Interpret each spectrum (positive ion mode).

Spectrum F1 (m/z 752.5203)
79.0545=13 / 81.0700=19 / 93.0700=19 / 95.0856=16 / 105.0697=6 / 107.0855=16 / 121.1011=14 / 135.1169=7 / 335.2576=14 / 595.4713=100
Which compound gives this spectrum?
Tentatively CCC=CCC=CCC=CCC=CCCCCC(=O)OC(COC(=O)CCCCCCCC=CCC=CCCCCCC)COP(=O)(O)OCC or a related isomer (C42H71O8P, [M+NH4]+). (p = 0.52). Retention 406 s.
Peak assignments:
  335.2576 C21H35O3+
  135.1169 C10H15+
  121.1011 C9H13+
  107.0855 C8H11+
  105.0697 C8H9+
  95.0856 C7H11+
  93.0700 C7H9+
  81.0700 C6H9+
  79.0545 C6H7+

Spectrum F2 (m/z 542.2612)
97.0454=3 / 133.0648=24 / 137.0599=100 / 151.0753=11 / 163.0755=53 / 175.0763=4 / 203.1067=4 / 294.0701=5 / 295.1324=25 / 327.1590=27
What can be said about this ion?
Tentatively Secoisolariciresinol monoglucoside, COc1cc(CC(CO)C(COC2OC(CO)C(O)C(O)C2O)Cc2ccc(O)c(OC)c2)ccc1O or a related isomer (C26H36O11, [M+NH4]+). Likely class: Lignan glycosides. (p = 0.53). Retention 152 s.
Peak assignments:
  295.1324 C19H19O3+
  175.0763 C11H11O2+
  163.0755 C10H11O2+
  151.0753 C9H11O2+
  137.0599 C8H9O2+
  133.0648 C9H9O+
Possible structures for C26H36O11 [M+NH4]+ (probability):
  53% Secoisolariciresinol monoglucoside, COc1cc(CC(CO)C(COC2OC(CO)C(O)C(O)C2O)Cc2ccc(O)c(OC)c2)ccc1O
  10% COc1cc(CC(CO)C(CO)Cc2ccc(OC3OC(CO)C(O)C(O)C3O)c(OC)c2)ccc1O
  37% none of these

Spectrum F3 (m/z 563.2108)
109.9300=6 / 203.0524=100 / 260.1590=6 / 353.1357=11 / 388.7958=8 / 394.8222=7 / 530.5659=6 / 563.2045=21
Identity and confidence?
Tentative composition C26H36NaO12+. (p = 0.82). Retention 125 s.
Peak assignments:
  563.2045 precursor
  353.1357 C19H22NaO5+
  203.0524 C6H12NaO6+

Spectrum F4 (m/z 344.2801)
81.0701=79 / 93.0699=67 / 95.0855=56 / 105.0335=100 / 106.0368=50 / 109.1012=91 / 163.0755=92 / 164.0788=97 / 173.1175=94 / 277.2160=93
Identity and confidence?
Likely formula C19H34O4 ([M+NH4]+, ion C19H38NO4+). This scan alone may not settle the call. (p = 0.85). Retention 315 s.
Peak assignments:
  277.2160 C18H29O2+
  173.1175 C9H17O3+
  163.0755 C10H11O2+
  109.1012 C8H13+
  105.0335 C7H5O+
  95.0855 C7H11+
  93.0699 C7H9+
  81.0701 C6H9+

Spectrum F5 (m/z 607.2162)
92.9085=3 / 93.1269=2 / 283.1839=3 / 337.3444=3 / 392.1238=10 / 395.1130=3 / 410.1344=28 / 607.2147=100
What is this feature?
Tentative composition C31H36NaO11+. (p = 0.55). Retention 192 s.
Peak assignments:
  607.2147 precursor
  395.1130 C22H19O7+
Possible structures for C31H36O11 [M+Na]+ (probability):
  30% buddlenol B, COc1cc(C(O)C(CO)Oc2c(OC)cc(C3Oc4c(OC)cc(C=CCO)cc4C3CO)cc2OC)ccc1O
  4% Hedyotol C, COc1cc(C(O)C(CO)Oc2c(OC)cc(C3OCC4C(c5ccc(O)c(OC)c5)OCC34)cc2OC)ccc1O
  66% none of these

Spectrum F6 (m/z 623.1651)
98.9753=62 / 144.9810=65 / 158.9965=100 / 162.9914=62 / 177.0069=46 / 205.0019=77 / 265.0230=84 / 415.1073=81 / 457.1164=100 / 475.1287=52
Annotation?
Tentative formulas, best first: C25H37O14P2+ (98% of fragment height). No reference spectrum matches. Retention 116 s.

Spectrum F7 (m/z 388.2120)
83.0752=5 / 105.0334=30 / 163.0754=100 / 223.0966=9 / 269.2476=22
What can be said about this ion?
Tentative composition C22H30NO5+. (p = 0.74). Retention 317 s.
Peak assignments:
  223.0966 C12H15O4+
  163.0754 C10H11O2+
  105.0334 C7H5O+

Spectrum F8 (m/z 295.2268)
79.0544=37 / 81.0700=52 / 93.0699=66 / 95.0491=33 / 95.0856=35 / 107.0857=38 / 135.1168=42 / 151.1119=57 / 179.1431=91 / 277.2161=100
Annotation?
Likely formula C18H30O3 ([M+H]+, ion C18H31O3+). Likely class: Fatty Acyls. (p = 0.97). Retention 315 s.
Peak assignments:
  277.2161 C18H29O2+
  179.1431 C12H19O+
  151.1119 C10H15O+
  135.1168 C10H15+
  107.0857 C8H11+
  95.0856 C7H11+
  95.0491 C6H7O+
  93.0699 C7H9+
  81.0700 C6H9+
  79.0544 C6H7+

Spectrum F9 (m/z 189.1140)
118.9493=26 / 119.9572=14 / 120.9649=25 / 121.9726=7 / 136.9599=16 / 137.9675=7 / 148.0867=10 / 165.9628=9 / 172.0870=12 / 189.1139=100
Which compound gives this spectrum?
Likely inorganic or metal-containing ion. (p = 0.80). Retention 464 s.

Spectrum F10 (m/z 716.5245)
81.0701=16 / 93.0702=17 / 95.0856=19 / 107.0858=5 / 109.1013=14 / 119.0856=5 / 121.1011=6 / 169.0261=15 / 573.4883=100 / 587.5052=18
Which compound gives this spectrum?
Likely formula C39H71O8P ([M+NH4]+, ion C39H75NO8P+). Likely class: Glycerophospholipids. (p = 0.97). Retention 460 s.
Peak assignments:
  587.5052 C38H67O4+
  573.4883 C37H65O4+
  169.0261 C4H10O5P+
  121.1011 C9H13+
  119.0856 C9H11+
  109.1013 C8H13+
  107.0858 C8H11+
  95.0856 C7H11+
  93.0702 C7H9+
  81.0701 C6H9+
Possible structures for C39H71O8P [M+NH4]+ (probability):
  30% CCC=CCC=CCC=CCCCCCCCC(=O)OC(COC(=O)CCCCCCCCCCCCCCC)COP(=O)(O)OCC
  5% CCC=CCC=CCC=CCCCCCCCCCC(=O)OC(COC(=O)CCCCCCCCCCCCC)COP(=O)(O)OCC
  4% CCC=CCC=CCC=CCCCCCCCC(=O)OCC(COP(=O)(O)OCC)OC(=O)CCCCCCCCCCCCCCC (in silico)
  61% none of these

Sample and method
Sample origin: Cucumis melo
Acquired on: Q Exactive
Study design: Melon plants were inoculated with Pseudomonas strains (1606, 3610, or both) or Bacbacillus FZB42 and compared with uninoculated controls. Metabolites were profiled in roots, stems, leaves and soil to see how bacterization alters the metabolome.
Treatment: uninoculated control
Material: stem 2
Study: bacterized plants
